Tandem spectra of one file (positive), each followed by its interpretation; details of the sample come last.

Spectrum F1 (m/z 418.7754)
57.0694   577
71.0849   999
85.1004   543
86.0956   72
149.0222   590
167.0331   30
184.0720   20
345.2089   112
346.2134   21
Low-mass fragments fit 86.0956 C5H12N+, 85.1004 C6H13+, 71.0849 C5H11+, 57.0694 C4H9+. No formula scored well. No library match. Observed at 14.9 min.

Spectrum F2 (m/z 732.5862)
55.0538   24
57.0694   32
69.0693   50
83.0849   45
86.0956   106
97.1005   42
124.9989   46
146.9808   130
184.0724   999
Probably PE O-36:1, C41H82NO7P, as [M+H]+. Observed at 14.9 min.
Annotated peaks: m/z 69.0693 C5H9+; m/z 83.0849 C6H11+; m/z 86.0956 C5H12N+; m/z 97.1005 C7H13+; m/z 124.9989 C2H6O4P+; m/z 184.0724 C5H15NO4P+

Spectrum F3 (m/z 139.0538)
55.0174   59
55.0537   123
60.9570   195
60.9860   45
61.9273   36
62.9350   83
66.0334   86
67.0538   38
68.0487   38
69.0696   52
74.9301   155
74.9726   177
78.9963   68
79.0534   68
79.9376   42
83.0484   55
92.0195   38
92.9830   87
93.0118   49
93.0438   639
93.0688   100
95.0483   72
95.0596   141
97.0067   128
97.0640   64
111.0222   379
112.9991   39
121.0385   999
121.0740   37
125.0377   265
Neutral losses: C2H4 to 111.0222, C3H6 to 97.0067. No formula scored well. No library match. Observed at 15.0 min.

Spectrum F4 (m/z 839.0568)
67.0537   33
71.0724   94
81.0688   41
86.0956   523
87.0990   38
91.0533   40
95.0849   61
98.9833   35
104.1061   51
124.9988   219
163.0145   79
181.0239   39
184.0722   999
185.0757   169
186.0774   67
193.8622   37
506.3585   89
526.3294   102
Low-mass fragments fit 104.1061 C5H14NO+, 95.0849 C7H11+, 86.0956 C5H12N+. No formula scored well. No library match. Observed at 15.2 min.

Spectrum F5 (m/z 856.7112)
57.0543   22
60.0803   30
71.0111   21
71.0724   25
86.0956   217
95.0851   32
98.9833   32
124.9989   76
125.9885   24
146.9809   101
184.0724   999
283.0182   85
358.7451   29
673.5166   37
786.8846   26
C50H99NO7P+; most likely C50H98NO7P as [M+H]+. No structure assigned. Observed at 15.0 min.
Annotated peaks: m/z 86.0956 C5H12N+; m/z 124.9989 C2H6O4P+; m/z 184.0724 C5H15NO4P+

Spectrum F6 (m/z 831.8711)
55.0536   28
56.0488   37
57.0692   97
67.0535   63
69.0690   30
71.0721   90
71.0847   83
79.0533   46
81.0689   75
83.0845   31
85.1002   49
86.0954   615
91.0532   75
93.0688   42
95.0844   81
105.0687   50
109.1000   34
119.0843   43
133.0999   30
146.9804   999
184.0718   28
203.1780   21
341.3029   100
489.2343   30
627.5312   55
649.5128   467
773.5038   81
Low-mass fragments fit 105.0687 C8H9+, 95.0844 C7H11+, 91.0532 C7H7+, 86.0954 C5H12N+, 81.0689 C6H9+, 71.0847 C5H11+, 67.0535 C5H7+, 57.0692 C4H9+. No formula scored well. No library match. Observed at 15.2 min.

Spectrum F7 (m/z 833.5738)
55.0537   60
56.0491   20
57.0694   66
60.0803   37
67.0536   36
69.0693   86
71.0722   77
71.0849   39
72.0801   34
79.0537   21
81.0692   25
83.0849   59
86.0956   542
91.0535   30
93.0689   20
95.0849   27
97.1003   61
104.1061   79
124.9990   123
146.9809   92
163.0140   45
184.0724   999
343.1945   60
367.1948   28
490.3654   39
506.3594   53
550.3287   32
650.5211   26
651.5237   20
Low-mass fragments fit 104.1061 C5H14NO+, 97.1003 C7H13+, 86.0956 C5H12N+, 83.0849 C6H11+, 69.0693 C5H9+, 57.0694 C4H9+, 55.0537 C4H7+. No formula scored well. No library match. Observed at 14.8 min.

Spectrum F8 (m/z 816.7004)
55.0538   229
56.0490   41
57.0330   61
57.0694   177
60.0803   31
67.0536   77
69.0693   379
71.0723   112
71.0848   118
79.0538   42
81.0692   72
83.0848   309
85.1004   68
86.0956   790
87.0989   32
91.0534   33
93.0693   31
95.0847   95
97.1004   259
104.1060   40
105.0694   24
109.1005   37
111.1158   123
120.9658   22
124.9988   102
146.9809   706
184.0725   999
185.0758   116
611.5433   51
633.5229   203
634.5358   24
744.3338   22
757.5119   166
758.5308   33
A weak lead: SM 42:1;O2, C47H95N2O6P, [M+H]+. The selected precursor is its M+1 isotope peak. Observed at 14.9 min.

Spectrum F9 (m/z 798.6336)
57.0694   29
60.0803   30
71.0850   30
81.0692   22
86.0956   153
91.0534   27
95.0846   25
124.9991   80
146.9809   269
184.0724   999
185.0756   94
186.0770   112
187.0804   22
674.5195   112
Lipid PC O-38:3 (C46H88NO7P, [M+H]+); chains and positions are not fixed. A better scan would help confirm this. Observed at 14.8 min.
Annotated peaks: m/z 86.0956 C5H12N+; m/z 124.9991 C2H6O4P+; m/z 184.0724 C5H15NO4P+

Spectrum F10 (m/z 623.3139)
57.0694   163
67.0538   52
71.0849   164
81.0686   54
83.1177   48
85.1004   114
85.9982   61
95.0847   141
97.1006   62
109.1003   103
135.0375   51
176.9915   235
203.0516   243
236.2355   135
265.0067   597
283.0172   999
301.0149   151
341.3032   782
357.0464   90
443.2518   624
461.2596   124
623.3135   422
Probably LPI 18:0, C27H53O12P, as [M+Na]+. Observed at 14.7 min.
Annotated peaks: m/z 57.0694 C4H9+; m/z 67.0538 C5H7+; m/z 71.0849 C5H11+; m/z 81.0686 C6H9+; m/z 85.1004 C6H13+; m/z 95.0847 C7H11+; m/z 97.1006 C7H13+; m/z 109.1003 C8H13+; m/z 176.9915 C3H7NaO5P+; m/z 203.0516 C6H12NaO6+; m/z 265.0067 C6H11NaO8P+; m/z 283.0172 C6H13NaO9P+; m/z 341.3032 C21H41O3+; m/z 461.2596 C21H43NaO7P+; m/z 623.3135 precursor

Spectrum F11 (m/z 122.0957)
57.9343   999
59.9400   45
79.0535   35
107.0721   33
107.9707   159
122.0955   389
Ion formula probably C8H12N+. Some main peaks are unassigned, so the spectrum may be mixed. Observed at 14.9 min.

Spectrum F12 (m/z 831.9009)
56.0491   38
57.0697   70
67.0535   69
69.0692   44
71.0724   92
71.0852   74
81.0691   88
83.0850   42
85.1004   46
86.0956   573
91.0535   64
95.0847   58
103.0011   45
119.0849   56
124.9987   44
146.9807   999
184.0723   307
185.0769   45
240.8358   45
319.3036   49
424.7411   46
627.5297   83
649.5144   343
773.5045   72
Low-mass fragments fit 119.0849 C9H11+, 95.0847 C7H11+, 91.0535 C7H7+, 86.0956 C5H12N+, 81.0691 C6H9+, 71.0852 C5H11+, 67.0535 C5H7+, 57.0697 C4H9+. No formula scored well. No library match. Observed at 14.6 min.

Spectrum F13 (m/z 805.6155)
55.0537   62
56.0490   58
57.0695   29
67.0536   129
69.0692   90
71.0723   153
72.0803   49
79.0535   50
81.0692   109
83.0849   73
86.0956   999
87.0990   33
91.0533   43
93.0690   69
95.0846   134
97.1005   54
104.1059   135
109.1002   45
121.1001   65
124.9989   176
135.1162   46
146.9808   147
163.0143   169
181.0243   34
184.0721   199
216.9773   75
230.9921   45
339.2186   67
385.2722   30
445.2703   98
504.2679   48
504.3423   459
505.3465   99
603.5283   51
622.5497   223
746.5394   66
Lipid SM 40:3;O2 (C45H87N2O6P, [M+Na]+); chains and positions are not fixed. A better scan would help confirm this. Observed at 15.0 min.
Annotated peaks: m/z 55.0537 C4H7+; m/z 56.0490 C3H6N+; m/z 67.0536 C5H7+; m/z 69.0692 C5H9+; m/z 72.0803 C4H10N+; m/z 79.0535 C6H7+; m/z 81.0692 C6H9+; m/z 83.0849 C6H11+; m/z 86.0956 C5H12N+; m/z 91.0533 C7H7+; m/z 93.0690 C7H9+; m/z 95.0846 C7H11+; m/z 97.1005 C7H13+; m/z 104.1059 C5H14NO+; m/z 109.1002 C8H13+; m/z 121.1001 C9H13+; m/z 135.1162 C10H15+; m/z 146.9808 C2H5NaO4P+; m/z 504.3423 C26H51NO6P+; m/z 746.5394 C42H78NNaO6P+ (loss of C3H9N)

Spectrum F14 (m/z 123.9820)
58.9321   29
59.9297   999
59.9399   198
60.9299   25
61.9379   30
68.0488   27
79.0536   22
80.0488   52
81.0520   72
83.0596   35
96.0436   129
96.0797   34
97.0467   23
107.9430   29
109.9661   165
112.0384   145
No formula scored well. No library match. Observed at 14.7 min.

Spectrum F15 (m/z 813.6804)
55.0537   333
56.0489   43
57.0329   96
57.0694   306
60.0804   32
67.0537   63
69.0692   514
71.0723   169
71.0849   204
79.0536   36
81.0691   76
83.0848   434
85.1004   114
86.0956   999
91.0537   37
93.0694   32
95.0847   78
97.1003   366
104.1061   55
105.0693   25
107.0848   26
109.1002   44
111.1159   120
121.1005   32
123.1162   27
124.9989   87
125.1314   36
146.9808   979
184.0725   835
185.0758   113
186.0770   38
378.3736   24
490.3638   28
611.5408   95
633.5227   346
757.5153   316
C47H94N2O6P+; most likely C47H95N2O7P as [M+H-H2O]+. No structure assigned. Observed at 14.7 min.
Annotated peaks: m/z 55.0537 C4H7+; m/z 56.0489 C3H6N+; m/z 57.0329 C3H5O+; m/z 57.0694 C4H9+; m/z 67.0537 C5H7+; m/z 69.0692 C5H9+; m/z 71.0849 C5H11+; m/z 81.0691 C6H9+; m/z 83.0848 C6H11+; m/z 85.1004 C6H13+; m/z 86.0956 C5H12N+; m/z 95.0847 C7H11+; m/z 97.1003 C7H13+; m/z 104.1061 C5H14NO+; m/z 109.1002 C8H13+; m/z 111.1159 C8H15+; m/z 124.9989 C2H6O4P+; m/z 184.0725 C5H15NO4P+

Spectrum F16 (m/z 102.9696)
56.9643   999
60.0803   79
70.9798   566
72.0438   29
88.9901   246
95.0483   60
Probably not a sample metabolite as such: calcium adduct ion, CaCH3O3+. Observed at 14.9 min.

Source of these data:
MS platform: Orbitrap Fusion Lumos
Study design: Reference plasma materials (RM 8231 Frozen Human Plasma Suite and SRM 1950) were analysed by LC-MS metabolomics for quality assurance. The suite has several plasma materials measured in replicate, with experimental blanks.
Run type: blank
Method: C18 HSS T3, positive mode
Data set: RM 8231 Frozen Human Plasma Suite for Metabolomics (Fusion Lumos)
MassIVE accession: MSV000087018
